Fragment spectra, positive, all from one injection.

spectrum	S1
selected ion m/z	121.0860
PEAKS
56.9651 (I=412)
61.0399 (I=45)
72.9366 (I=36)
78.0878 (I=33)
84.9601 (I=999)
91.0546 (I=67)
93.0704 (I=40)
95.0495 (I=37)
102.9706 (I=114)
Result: Ion formula probably C5H13O3+. This ion alone may not settle the call. Some main peaks are unassigned, so the spectrum may be mixed. The spectrum may be mixed. Eluted at 180 s. Energy setting: 35.

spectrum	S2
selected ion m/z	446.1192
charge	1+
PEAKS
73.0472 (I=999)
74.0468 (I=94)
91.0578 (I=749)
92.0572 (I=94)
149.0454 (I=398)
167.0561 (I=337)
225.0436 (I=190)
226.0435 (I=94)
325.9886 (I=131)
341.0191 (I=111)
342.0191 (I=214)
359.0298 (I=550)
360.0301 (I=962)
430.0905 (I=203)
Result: Likely siloxane background ion. Estimated probability 0.95. Eluted at 181 s. Energy setting: 35.

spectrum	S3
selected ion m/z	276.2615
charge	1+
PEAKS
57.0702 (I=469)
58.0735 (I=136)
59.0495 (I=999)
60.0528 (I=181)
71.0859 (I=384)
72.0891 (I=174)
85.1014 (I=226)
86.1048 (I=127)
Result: C16H35O3+; most likely C16H34O3 as [M+H]+. No structure assigned. The selected precursor is its M+1 isotope peak. Estimated probability 0.92. Eluted at 181 s. Energy setting: 35.

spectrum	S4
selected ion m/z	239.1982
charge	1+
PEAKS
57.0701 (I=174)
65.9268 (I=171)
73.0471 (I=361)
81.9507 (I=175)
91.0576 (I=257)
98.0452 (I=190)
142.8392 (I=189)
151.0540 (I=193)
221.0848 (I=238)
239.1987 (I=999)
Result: Likely siloxane background ion. This scan alone may not settle the call. Estimated probability 0.93. Eluted at 182 s. Energy setting: 35.

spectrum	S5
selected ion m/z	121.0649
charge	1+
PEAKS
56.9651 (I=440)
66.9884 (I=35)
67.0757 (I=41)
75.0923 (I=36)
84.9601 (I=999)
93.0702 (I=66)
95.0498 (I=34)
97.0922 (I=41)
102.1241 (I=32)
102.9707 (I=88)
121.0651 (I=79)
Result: Ion formula probably C8H9O+. This spectrum alone may not be enough to confirm it. Some main peaks are unassigned, so the spectrum may be mixed. The spectrum may be mixed. Eluted at 182 s. Energy setting: 35.

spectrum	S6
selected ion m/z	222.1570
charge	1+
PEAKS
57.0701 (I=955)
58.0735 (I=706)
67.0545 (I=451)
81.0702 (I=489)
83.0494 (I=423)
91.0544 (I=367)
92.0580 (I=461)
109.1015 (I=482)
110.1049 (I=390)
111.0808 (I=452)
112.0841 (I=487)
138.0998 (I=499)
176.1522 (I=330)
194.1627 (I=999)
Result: Composition C14H21O2+; not identified further. The selected precursor is its M+1 isotope peak. Eluted at 182 s. Energy setting: 35.

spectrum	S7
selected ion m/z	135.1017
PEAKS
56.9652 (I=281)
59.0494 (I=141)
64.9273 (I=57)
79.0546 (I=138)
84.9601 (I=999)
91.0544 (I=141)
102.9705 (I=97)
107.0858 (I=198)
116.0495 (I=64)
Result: Ion formula probably C6H15O3+. Some main peaks are unassigned, so the spectrum may be mixed. The spectrum may be mixed. Eluted at 183 s. Energy setting: 35.

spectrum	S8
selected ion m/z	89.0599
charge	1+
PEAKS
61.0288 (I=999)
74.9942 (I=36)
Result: C4H9O2+; most likely C4H8O2 as [M+H]+. No structure assigned. This scan alone may not settle the call. Estimated probability 0.71. Eluted at 183 s. Energy setting: 35.
Fragment ions: m/z 61.0288 C2H5O2+ (loss of C2H4)
Structure candidates for C4H8O2 [M+H]+, most likely first: Ethyl acetate, CCOC(C)=O: 0.45 | Isopropyl formate, CC(C)OC=O: 0.08 | 1,3-Dioxane, C1COCOC1: 0.03 | none of these: 0.44

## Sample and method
Organism or sample type: Vibrio cholerae
Mass spectrometer: Thermo Fusion Orbitrap
Study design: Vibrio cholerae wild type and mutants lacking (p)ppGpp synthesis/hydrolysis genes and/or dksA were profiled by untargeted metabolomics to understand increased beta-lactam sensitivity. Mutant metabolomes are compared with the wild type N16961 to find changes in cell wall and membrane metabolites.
Sample metadata: strain: N16961 background; material: bacterial cells; method: rp pos; sample source: Bacterial origin; factor: mutanat
Title: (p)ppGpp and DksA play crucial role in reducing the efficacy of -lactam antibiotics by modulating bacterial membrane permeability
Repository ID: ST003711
